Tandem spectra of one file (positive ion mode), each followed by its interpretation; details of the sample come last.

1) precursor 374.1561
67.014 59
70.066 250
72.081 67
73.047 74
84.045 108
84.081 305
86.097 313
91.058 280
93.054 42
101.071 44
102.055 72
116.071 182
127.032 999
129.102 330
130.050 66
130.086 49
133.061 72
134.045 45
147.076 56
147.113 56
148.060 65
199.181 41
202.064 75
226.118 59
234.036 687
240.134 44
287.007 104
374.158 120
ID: Fragments with one fitting formula: 147.113 C6H15N2O2+, 130.050 C5H8NO3+, 129.102 C6H13N2O+, 116.071 C5H10NO2+, 102.055 C4H8NO2+, 86.097 C5H12N+, 84.081 C5H10N+, 84.045 C4H6NO+, 72.081 C4H10N+, 70.066 C4H8N+. Possible markers: 84.081 (lysine or pipecolate immonium), 70.066 (proline immonium). tR 1.6 min.

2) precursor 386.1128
59.061 407 C2H7N2+
70.066 185 C4H8N+
72.081 70 C4H10N+
84.081 110 C5H10N+
86.097 111 C5H12N+
88.022 72 C3H6NS+
110.071 73 C5H8N3+
116.071 51 C5H10NO2+
127.032 78 C5H7N2S+
129.102 125 C6H13N2O+
134.027 999 C4H8NO2S+
136.062 238 C5H6N5+
148.061 43 C5H10NO4+
202.064 47 C7H12N3O2S+ (loss of C7H8N2O4)
250.075 48 C9H16NO5S+ (loss of C5H4N4O)
281.894 46
287.147 42
325.883 135
ID: [M+H]+ of C14H19N5O6S; a weak lead is NC(CCSCC1OC(n2cnc3c(O)ncnc32)C(O)C1O)C(=O)O or something close to it. Estimated probability 0.52. tR 1.5 min.
Possible structures for C14H19N5O6S [M+H]+ (probability): 0.42 NC(CCSCC1OC(n2cnc3c(O)ncnc32)C(O)C1O)C(=O)O | 0.58 other

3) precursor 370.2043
67.055 219 C5H7+
70.066 357 C4H8N+
73.047 257
81.070 506 C6H9+
84.081 315 C5H10N+
86.097 130 C5H12N+
91.058 999 C4H11S+
93.070 115 C7H9+
95.050 178 C6H7O+
95.086 215 C7H11+
109.065 255 C7H9O+
110.071 209
119.086 96 C9H11+
127.075 111 C7H11O2+
129.102 159
137.060 525 C8H9O2+
156.077 212
165.127 137 C11H17O+
169.104 88
181.105 393 C11H17S+ (loss of C8H15NO4)
241.155 92
257.190 88
268.978 116
275.200 205
285.009 710
303.020 117
309.186 90
355.070 135
ID: Ion formula probably C19H32NO4S+. Estimated probability 0.56. tR 1.4 min.

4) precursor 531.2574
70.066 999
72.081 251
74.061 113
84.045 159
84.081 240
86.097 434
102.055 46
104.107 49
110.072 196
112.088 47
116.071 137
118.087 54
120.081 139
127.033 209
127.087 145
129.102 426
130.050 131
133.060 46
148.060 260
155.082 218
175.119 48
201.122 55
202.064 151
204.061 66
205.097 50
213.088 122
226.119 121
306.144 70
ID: Fragments with one fitting formula: 155.082 C7H11N2O2+, 130.050 C5H8NO3+, 129.102 C6H13N2O+, 127.087 C6H11N2O+, 120.081 C8H10N+, 118.087 C5H12NO2+, 116.071 C5H10NO2+, 110.072 C5H8N3+, 86.097 C5H12N+, 84.081 C5H10N+, 84.045 C4H6NO+, 74.061 C3H8NO+, 72.081 C4H10N+, 70.066 C4H8N+. Possible markers: 110.072 (histidine immonium), 86.097 (leucine or isoleucine immonium), 84.081 (lysine or pipecolate immonium). tR 1.2 min.

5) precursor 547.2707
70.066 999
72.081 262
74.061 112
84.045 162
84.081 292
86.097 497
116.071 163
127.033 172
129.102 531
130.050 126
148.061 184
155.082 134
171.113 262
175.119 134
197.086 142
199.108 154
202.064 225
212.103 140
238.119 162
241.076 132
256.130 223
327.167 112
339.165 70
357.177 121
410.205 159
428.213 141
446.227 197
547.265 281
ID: Fragments with one fitting formula: 155.082 C7H11N2O2+, 130.050 C5H8NO3+, 129.102 C6H13N2O+, 116.071 C5H10NO2+, 86.097 C5H12N+, 84.081 C5H10N+, 84.045 C4H6NO+, 74.061 C3H8NO+, 72.081 C4H10N+, 70.066 C4H8N+. Possible markers: 84.081 (lysine or pipecolate immonium), 84.045 (glutamate or glutamine fragment), 70.066 (proline immonium). tR 1.2 min.

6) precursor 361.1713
66.906 182
70.066 406 C4H8N+
72.081 370 C4H10N+
84.081 571 C5H10N+
86.097 784 C5H12N+
88.040 214 C3H6NO2+
110.071 129 C5H8N3+
120.081 188 C8H10N+
129.102 596 C6H13N2O+
130.050 195 C5H8NO3+
133.061 460 C4H9N2O3+
134.045 131 C4H8NO4+
147.076 164 C5H11N2O3+
147.112 165 C6H15N2O2+
148.061 224 C5H10NO4+
183.113 226 C9H15N2O2+ (loss of C5H10N2O5)
187.108 196 C8H15N2O3+ (loss of C6H10N2O4)
200.140 162 C9H18N3O2+ (loss of C5H7NO5)
201.123 657 C9H17N2O3+ (loss of C5H8N2O4)
237.091 226
254.118 396
269.128 229
278.997 152
283.096 270
297.007 136
298.108 290
315.134 999
325.001 185
ID: C14H25N4O7+; most likely C14H24N4O7 as [M+H]+. No structure assigned. Class: Polypeptides. Estimated probability 0.99. tR 1.7 min.

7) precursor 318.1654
60.045 74 C2H6NO+
70.066 279 C4H8N+
72.081 283 C4H10N+
74.061 75 C3H8NO+
84.045 108 C4H6NO+
84.081 311 C5H10N+
86.097 753 C5H12N+
87.056 112 C3H7N2O+
88.040 110 C3H6NO2+
102.055 100 C4H8NO2+
116.071 174 C5H10NO2+
127.033 86
129.102 380 C6H13N2O+ (loss of C7H11NO5)
130.050 90 C5H8NO3+ (loss of C8H16N2O3)
132.102 85 C6H14NO2+ (loss of C7H10N2O4)
133.061 584 C4H9N2O3+ (loss of C9H15NO3)
141.066 237 C6H9N2O2+ (loss of C7H15NO4)
143.118 188 C7H15N2O+ (loss of C6H9NO5)
148.060 90 C5H10NO4+ (loss of C8H14N2O2)
157.134 97 C8H17N2O+ (loss of C5H7NO5)
159.076 388 C6H11N2O3+ (loss of C7H13NO3)
183.113 151 C9H15N2O2+ (loss of C4H9NO4)
187.071 207 C7H11N2O4+ (loss of C6H13NO2)
189.123 107 C8H17N2O3+ (loss of C5H7NO3)
197.129 84 C10H17N2O2+ (loss of C3H7NO4)
201.123 999 C9H17N2O3+ (loss of C4H7NO3)
204.018 92
256.227 260
ID: Ion formula probably C13H24N3O6+. Estimated probability 0.58. tR 1.4 min.
Possible structures for C13H23N3O6 [M+H]+ (probability): 0.21 Leu-Asp-Ala, CC(C)CC(N)C(=O)NC(CC(=O)O)C(=O)NC(C)C(=O)O | 0.10 Ile-Asp-Ala, CCC(C)C(N)C(=O)NC(CC(=O)O)C(=O)NC(C)C(=O)O | 0.04 Ala-Asp-Ile, CCC(C)C(NC(=O)C(CC(=O)O)NC(=O)C(C)N)C(=O)O | 0.04 Gly-Glu-Leu, CC(C)CC(NC(=O)C(CCC(=O)O)NC(=O)CN)C(=O)O | 0.03 Ala-Asp-Leu, CC(C)CC(NC(=O)C(CC(=O)O)NC(=O)C(C)N)C(=O)O | 0.58 other

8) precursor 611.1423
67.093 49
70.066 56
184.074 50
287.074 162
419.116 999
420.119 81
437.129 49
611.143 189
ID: Fragments with one fitting formula: 70.066 C4H8N+. Tentative formulas, best first: C34H24N2NaO8+ 0.31. tR 2.0 min.

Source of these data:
Organism or sample type: Bathymodiolus azoricus
Instrument: Q Exactive
Preparation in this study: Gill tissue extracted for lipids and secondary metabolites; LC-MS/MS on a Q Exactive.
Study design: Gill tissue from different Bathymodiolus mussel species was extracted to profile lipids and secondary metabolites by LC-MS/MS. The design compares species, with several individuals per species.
This injection: material: gill tissue
Dataset: Bathymodiolus comp
Keywords: metabolomics
